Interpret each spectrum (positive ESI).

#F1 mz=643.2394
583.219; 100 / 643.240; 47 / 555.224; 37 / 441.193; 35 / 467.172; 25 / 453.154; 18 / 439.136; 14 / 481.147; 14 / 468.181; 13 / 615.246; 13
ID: Best ion formula, uncertain: C34H35N4O9+. CE 27.5.
Peaks:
m/z 441.193 C26H25N4O3+
m/z 453.154 C25H25O8+
m/z 467.172 C27H23N4O4+
m/z 468.181 C29H26NO5+
m/z 481.147 C24H23N3O8+•
m/z 555.224 C31H31N4O6+
m/z 583.219 C32H31N4O7+
m/z 615.246 C33H35N4O8+
m/z 643.240 precursor

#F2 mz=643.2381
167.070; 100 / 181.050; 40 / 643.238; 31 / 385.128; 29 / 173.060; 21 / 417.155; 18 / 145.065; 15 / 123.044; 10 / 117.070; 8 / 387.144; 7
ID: Likely formula C33H38O13 ([M+H]+, ion C33H39O13+). Class: Furanoid lignans. CE 27.5.
Peaks:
m/z 117.070 C9H9+
m/z 123.044 C7H7O2+
m/z 145.065 C10H9O+
m/z 167.070 C9H11O3+
m/z 173.060 C11H9O2+
m/z 181.050 C9H9O4+
m/z 385.128 C21H21O7+
m/z 387.144 C21H23O7+
m/z 417.155 C22H25O8+
m/z 643.238 precursor

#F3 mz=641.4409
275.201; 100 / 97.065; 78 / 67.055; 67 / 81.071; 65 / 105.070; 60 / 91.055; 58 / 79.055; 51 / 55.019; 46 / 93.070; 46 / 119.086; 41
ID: Best ion formula, uncertain: C39H61O7+. CE 27.5.
Chance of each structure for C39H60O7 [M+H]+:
CCC=CCC1C(=O)C=CC1CCCCCCCC(=O)OCC(CO)OC(=O)CCCCCCCC1C=CC(=O)C1CC=CCC (in silico), p=0.13
CCC=CCC1C(=O)C=CC1CCCCCCCC(=O)OCC(O)COC(=O)CCCCCCCC1C=CC(=O)C1CC=CCC (in silico), p=0.04
something else, p=0.83
Peaks:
m/z 55.019 C3H3O+
m/z 67.055 C5H7+
m/z 79.055 C6H7+
m/z 81.071 C6H9+
m/z 91.055 C7H7+
m/z 93.070 C7H9+
m/z 97.065 C6H9O+
m/z 105.070 C8H9+
m/z 119.086 C9H11+
m/z 275.201 C18H27O2+

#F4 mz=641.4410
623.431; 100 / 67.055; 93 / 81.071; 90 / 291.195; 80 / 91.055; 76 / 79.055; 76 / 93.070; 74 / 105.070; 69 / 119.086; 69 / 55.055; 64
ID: Precursor loses H2O to 623.431. Fragments with one fitting formula: 119.086 C9H11+, 105.070 C8H9+. CE 27.5.

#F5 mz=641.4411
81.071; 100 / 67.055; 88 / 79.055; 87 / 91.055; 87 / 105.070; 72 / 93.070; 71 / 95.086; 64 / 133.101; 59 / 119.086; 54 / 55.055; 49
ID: Fragments with one fitting formula: 133.101 C10H13+, 119.086 C9H11+, 105.070 C8H9+, 95.086 C7H11+. CE 27.5.

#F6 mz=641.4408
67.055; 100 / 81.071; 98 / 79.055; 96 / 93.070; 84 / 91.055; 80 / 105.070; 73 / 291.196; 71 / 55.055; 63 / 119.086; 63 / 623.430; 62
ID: Precursor loses H2O to 623.430. Fragments with one fitting formula: 119.086 C9H11+, 93.070 C7H9+, 91.055 C7H7+. CE 27.5.

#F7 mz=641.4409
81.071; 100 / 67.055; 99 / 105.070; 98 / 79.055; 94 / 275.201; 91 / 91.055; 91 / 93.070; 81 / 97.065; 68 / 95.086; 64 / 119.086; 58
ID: Likely formula C39H60O7 ([M+H]+, ion C39H61O7+). CE 27.5.
Chance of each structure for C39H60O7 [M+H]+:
CCC=CCC1C(=O)C=CC1CCCCCCCC(=O)OCC(CO)OC(=O)CCCCCCCC1C=CC(=O)C1CC=CCC (in silico), p=0.13
CCC=CCC1C(=O)C=CC1CCCCCCCC(=O)OCC(O)COC(=O)CCCCCCCC1C=CC(=O)C1CC=CCC (in silico), p=0.04
something else, p=0.83
Peaks:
m/z 67.055 C5H7+
m/z 79.055 C6H7+
m/z 81.071 C6H9+
m/z 91.055 C7H7+
m/z 93.070 C7H9+
m/z 95.086 C7H11+
m/z 97.065 C6H9O+
m/z 105.070 C8H9+
m/z 119.086 C9H11+
m/z 275.201 C18H27O2+

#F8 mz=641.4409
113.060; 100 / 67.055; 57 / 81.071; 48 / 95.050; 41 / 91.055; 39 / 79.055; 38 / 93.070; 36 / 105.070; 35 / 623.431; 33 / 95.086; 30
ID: Precursor loses H2O to 623.431. Fragments with one fitting formula: 113.060 C6H9O2+, 105.070 C8H9+, 95.086 C7H11+, 95.050 C6H7O+, 93.070 C7H9+, 91.055 C7H7+. CE 27.5.

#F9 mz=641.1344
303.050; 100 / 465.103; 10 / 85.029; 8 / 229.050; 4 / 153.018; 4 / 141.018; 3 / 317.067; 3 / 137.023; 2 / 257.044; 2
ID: Tentatively Nelumboside, O=C(O)C1OC(Oc2c(-c3ccc(O)c(O)c3)oc3cc(O)cc(O)c3c2=O)C(O)C(O)C1OC1OC(CO)C(O)C(O)C1O or a related isomer (C27H28O18, [M+H]+). Class: Flavonoids. CE 27.5.
Peaks:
m/z 85.029 C4H5O2+
m/z 303.050 C15H11O7+
m/z 465.103 C21H21O12+

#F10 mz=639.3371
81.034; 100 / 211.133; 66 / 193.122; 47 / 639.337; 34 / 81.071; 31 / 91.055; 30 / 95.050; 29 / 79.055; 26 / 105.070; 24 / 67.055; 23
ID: Best ion formula, uncertain: C33H51O12+. CE 27.5.
Peaks:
m/z 67.055 C5H7+
m/z 79.055 C6H7+
m/z 81.034 C5H5O+
m/z 81.071 C6H9+
m/z 91.055 C7H7+
m/z 95.050 C6H7O+
m/z 105.070 C8H9+
m/z 193.122 C12H17O2+
m/z 211.133 C12H19O3+
m/z 639.337 precursor

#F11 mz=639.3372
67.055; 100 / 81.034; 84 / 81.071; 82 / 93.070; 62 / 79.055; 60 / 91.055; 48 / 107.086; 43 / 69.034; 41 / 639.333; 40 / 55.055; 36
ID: Fragments with one fitting formula: 107.086 C8H11+, 93.070 C7H9+. CE 27.5.

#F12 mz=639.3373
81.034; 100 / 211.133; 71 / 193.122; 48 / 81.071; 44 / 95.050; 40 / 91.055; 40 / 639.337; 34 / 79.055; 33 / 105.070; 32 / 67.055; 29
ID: Best ion formula, uncertain: C33H51O12+. CE 27.5.
Peaks:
m/z 67.055 C5H7+
m/z 79.055 C6H7+
m/z 81.034 C5H5O+
m/z 81.071 C6H9+
m/z 91.055 C7H7+
m/z 95.050 C6H7O+
m/z 105.070 C8H9+
m/z 193.122 C12H17O2+
m/z 211.133 C12H19O3+
m/z 639.337 precursor

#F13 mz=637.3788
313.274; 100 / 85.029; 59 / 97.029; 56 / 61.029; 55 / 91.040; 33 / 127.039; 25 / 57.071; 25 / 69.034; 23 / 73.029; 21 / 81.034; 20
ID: Best ion formula, uncertain: C31H57O13+. CE 27.5.
Peaks:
m/z 57.071 C4H9+
m/z 61.029 C2H5O2+
m/z 69.034 C4H5O+
m/z 73.029 C3H5O2+
m/z 81.034 C5H5O+
m/z 85.029 C4H5O2+
m/z 91.040 C3H7O3+
m/z 97.029 C5H5O2+
m/z 127.039 C6H7O3+
m/z 313.274 C19H37O3+

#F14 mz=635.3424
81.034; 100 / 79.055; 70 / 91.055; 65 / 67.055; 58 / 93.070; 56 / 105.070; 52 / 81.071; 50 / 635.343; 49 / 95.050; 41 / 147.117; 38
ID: Best ion formula, uncertain: C34H51O11+. CE 27.5.
Peaks:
m/z 67.055 C5H7+
m/z 79.055 C6H7+
m/z 81.034 C5H5O+
m/z 81.071 C6H9+
m/z 91.055 C7H7+
m/z 93.070 C7H9+
m/z 95.050 C6H7O+
m/z 105.070 C8H9+
m/z 147.117 C11H15+
m/z 635.343 precursor

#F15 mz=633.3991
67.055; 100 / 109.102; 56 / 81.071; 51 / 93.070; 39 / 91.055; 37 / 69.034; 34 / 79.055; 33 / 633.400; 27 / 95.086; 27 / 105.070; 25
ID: Fragments with one fitting formula: 109.102 C8H13+, 105.070 C8H9+. CE 27.5.

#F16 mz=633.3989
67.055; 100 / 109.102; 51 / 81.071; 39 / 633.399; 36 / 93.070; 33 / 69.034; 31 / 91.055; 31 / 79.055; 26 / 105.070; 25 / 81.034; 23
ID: Fragments with one fitting formula: 109.102 C8H13+, 105.070 C8H9+, 93.070 C7H9+. CE 27.5.

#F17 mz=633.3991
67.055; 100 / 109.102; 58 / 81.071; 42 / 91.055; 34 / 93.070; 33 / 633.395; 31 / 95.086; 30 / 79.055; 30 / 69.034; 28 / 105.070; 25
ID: Fragments with one fitting formula: 109.102 C8H13+, 105.070 C8H9+, 93.070 C7H9+, 91.055 C7H7+. CE 27.5.

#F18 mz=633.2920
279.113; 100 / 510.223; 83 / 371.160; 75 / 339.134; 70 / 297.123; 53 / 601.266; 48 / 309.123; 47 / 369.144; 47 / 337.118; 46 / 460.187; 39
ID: Tentatively C=CC1=C(C)C(Cc2[nH]c(C3c4[nH]c(CC5NC(=O)C(C)=C5CCO)c(C)c4C(=O)C3C(=O)OC)c(CCC(=O)O)c2C)NC1=O (C34H40N4O8, [M+H]+). Class: Tetrapyrroles and derivatives. CE 27.5.
Chance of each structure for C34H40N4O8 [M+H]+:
C=CC1=C(C)C(Cc2[nH]c(C3c4[nH]c(CC5NC(=O)C(C)=C5CCO)c(C)c4C(=O)C3C(=O)OC)c(CCC(=O)O)c2C)NC1=O, p=0.58
something else, p=0.42
Peaks:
m/z 279.113 C17H15N2O2+
m/z 297.123 C17H17N2O3+
m/z 309.123 C18H17N2O3+
m/z 337.118 C19H17N2O4+
m/z 339.134 C19H19N2O4+
m/z 369.144 C20H21N2O5+
m/z 371.160 C20H23N2O5+
m/z 460.187 C26H26N3O5+
m/z 510.223 C27H32N3O7+
m/z 601.266 C33H37N4O7+

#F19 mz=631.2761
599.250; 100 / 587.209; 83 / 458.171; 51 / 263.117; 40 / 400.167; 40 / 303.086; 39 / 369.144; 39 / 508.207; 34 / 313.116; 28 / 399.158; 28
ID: Best ion formula, uncertain: C34H39N4O8+. CE 27.5.
Peaks:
m/z 263.117 C17H15N2O+
m/z 303.086 C16H15O6+
m/z 313.116 C14H19NO7+•
m/z 369.144 C20H21N2O5+
m/z 400.167 C24H22N3O3+
m/z 458.171 C26H24N3O5+
m/z 508.207 C27H30N3O7+
m/z 599.250 C33H35N4O7+

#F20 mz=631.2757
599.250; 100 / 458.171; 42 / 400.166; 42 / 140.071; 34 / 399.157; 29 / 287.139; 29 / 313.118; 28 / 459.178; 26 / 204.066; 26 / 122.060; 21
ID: Tentatively C=CC1=C(C)C(=Cc2[nH]c(C3c4[nH]c(CC5NC(=O)C(C)=C5CCO)c(C)c4C(=O)C3C(=O)OC)c(CCC(=O)O)c2C)NC1=O or a related isomer (C34H38N4O8, [M+H]+). Class: Tetrapyrroles and derivatives. CE 27.5.
Chance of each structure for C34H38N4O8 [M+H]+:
C=CC1=C(C)C(=Cc2[nH]c(C3c4[nH]c(CC5NC(=O)C(C)=C5CCO)c(C)c4C(=O)C3C(=O)OC)c(CCC(=O)O)c2C)NC1=O, p=0.38
C=CC1=C(C)C(c2[nH]c(C3c4[nH]c(Cc5[nH]c(C=O)c(C)c5CCO)c(C)c4C(=O)C3C(=O)OC)c(CCC(=O)O)c2C)NC1=O, p=0.06
something else, p=0.56
Peaks:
m/z 122.060 C7H8NO+
m/z 140.071 C7H10NO2+
m/z 204.066 C11H10NO3+
m/z 287.139 C16H19N2O3+
m/z 313.118 C17H17N2O4+
m/z 399.157 C24H21N3O3+•
m/z 400.166 C24H22N3O3+
m/z 458.171 C26H24N3O5+
m/z 459.178 C23H27N2O8+
m/z 599.250 C33H35N4O7+

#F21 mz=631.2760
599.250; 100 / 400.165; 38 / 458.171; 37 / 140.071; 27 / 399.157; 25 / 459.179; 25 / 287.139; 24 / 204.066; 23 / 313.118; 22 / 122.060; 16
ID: Tentatively C=CC1=C(C)C(=Cc2[nH]c(C3c4[nH]c(CC5NC(=O)C(C)=C5CCO)c(C)c4C(=O)C3C(=O)OC)c(CCC(=O)O)c2C)NC1=O or a related isomer (C34H38N4O8, [M+H]+). Class: Tetrapyrroles and derivatives. CE 27.5.
Chance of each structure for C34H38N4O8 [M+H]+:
C=CC1=C(C)C(=Cc2[nH]c(C3c4[nH]c(CC5NC(=O)C(C)=C5CCO)c(C)c4C(=O)C3C(=O)OC)c(CCC(=O)O)c2C)NC1=O, p=0.38
C=CC1=C(C)C(c2[nH]c(C3c4[nH]c(Cc5[nH]c(C=O)c(C)c5CCO)c(C)c4C(=O)C3C(=O)OC)c(CCC(=O)O)c2C)NC1=O, p=0.06
something else, p=0.56
Peaks:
m/z 122.060 C7H8NO+
m/z 140.071 C7H10NO2+
m/z 204.066 C11H10NO3+
m/z 287.139 C16H19N2O3+
m/z 313.118 C17H17N2O4+
m/z 399.157 C24H21N3O3+•
m/z 400.165 C24H22N3O3+
m/z 458.171 C26H24N3O5+
m/z 459.179 C26H25N3O5+•
m/z 599.250 C33H35N4O7+

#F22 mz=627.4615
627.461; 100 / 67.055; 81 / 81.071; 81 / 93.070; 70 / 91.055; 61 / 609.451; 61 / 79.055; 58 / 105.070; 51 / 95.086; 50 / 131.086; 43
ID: Best ion formula, uncertain: C39H63O6+. CE 27.5.
Peaks:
m/z 67.055 C5H7+
m/z 79.055 C6H7+
m/z 81.071 C6H9+
m/z 91.055 C7H7+
m/z 93.070 C7H9+
m/z 95.086 C7H11+
m/z 105.070 C8H9+
m/z 131.086 C10H11+
m/z 609.451 C39H61O5+
m/z 627.461 precursor

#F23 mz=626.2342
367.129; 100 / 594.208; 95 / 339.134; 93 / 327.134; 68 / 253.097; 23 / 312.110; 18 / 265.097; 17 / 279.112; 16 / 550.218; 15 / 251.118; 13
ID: Formula candidates: C31H36N3O11+ (score 0.16, explains 97%). Precursor loses CH4O to 594.208. CE 27.5.

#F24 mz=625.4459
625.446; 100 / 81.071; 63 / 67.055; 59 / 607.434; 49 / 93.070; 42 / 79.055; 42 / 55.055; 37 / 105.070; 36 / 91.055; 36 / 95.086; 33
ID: Best ion formula, uncertain: C39H61O6+. CE 27.5.
Peaks:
m/z 55.055 C4H7+
m/z 67.055 C5H7+
m/z 79.055 C6H7+
m/z 81.071 C6H9+
m/z 91.055 C7H7+
m/z 93.070 C7H9+
m/z 95.086 C7H11+
m/z 105.070 C8H9+
m/z 607.434 C39H59O5+
m/z 625.446 precursor

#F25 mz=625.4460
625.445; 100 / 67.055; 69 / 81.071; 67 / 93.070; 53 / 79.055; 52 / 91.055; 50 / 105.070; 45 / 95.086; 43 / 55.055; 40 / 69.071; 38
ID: Best ion formula, uncertain: C39H61O6+. CE 27.5.
Peaks:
m/z 55.055 C4H7+
m/z 67.055 C5H7+
m/z 69.071 C5H9+
m/z 79.055 C6H7+
m/z 81.071 C6H9+
m/z 91.055 C7H7+
m/z 93.070 C7H9+
m/z 95.086 C7H11+
m/z 105.070 C8H9+
m/z 625.445 precursor

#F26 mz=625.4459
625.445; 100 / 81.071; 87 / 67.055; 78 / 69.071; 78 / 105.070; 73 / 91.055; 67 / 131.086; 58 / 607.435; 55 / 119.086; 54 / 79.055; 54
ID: Best ion formula, uncertain: C39H61O6+. CE 27.5.
Peaks:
m/z 67.055 C5H7+
m/z 69.071 C5H9+
m/z 79.055 C6H7+
m/z 81.071 C6H9+
m/z 91.055 C7H7+
m/z 105.070 C8H9+
m/z 119.086 C9H11+
m/z 131.086 C10H11+
m/z 607.435 C39H59O5+
m/z 625.445 precursor

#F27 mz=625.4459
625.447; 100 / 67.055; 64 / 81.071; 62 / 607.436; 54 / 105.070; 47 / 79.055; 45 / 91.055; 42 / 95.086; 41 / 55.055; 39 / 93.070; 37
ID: Best ion formula, uncertain: C39H61O6+. CE 27.5.
Peaks:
m/z 55.055 C4H7+
m/z 67.055 C5H7+
m/z 79.055 C6H7+
m/z 81.071 C6H9+
m/z 91.055 C7H7+
m/z 93.070 C7H9+
m/z 95.086 C7H11+
m/z 105.070 C8H9+
m/z 607.436 C39H59O5+
m/z 625.447 precursor

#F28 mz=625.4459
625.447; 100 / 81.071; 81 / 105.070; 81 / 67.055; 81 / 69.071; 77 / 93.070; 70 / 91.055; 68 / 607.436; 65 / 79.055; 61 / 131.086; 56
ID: Best ion formula, uncertain: C39H61O6+. CE 27.5.
Peaks:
m/z 67.055 C5H7+
m/z 69.071 C5H9+
m/z 79.055 C6H7+
m/z 81.071 C6H9+
m/z 91.055 C7H7+
m/z 93.070 C7H9+
m/z 105.070 C8H9+
m/z 131.086 C10H11+
m/z 607.436 C39H59O5+
m/z 625.447 precursor

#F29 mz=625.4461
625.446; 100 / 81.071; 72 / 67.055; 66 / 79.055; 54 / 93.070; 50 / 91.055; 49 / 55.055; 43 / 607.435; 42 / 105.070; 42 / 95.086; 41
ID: Best ion formula, uncertain: C39H61O6+. CE 27.5.
Peaks:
m/z 55.055 C4H7+
m/z 67.055 C5H7+
m/z 79.055 C6H7+
m/z 81.071 C6H9+
m/z 91.055 C7H7+
m/z 93.070 C7H9+
m/z 95.086 C7H11+
m/z 105.070 C8H9+
m/z 607.435 C39H59O5+
m/z 625.446 precursor

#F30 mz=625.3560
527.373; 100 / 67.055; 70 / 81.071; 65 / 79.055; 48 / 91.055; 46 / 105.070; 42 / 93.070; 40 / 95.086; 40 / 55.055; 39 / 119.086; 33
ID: Composition C33H53O11+; not identified further. CE 27.5.
Peaks:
m/z 55.055 C4H7+
m/z 67.055 C5H7+
m/z 79.055 C6H7+
m/z 81.071 C6H9+
m/z 91.055 C7H7+
m/z 93.070 C7H9+
m/z 95.086 C7H11+
m/z 105.070 C8H9+
m/z 119.086 C9H11+

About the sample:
Study organism: Indigofera bungeana
Acquired on: Q Exactive
Dataset: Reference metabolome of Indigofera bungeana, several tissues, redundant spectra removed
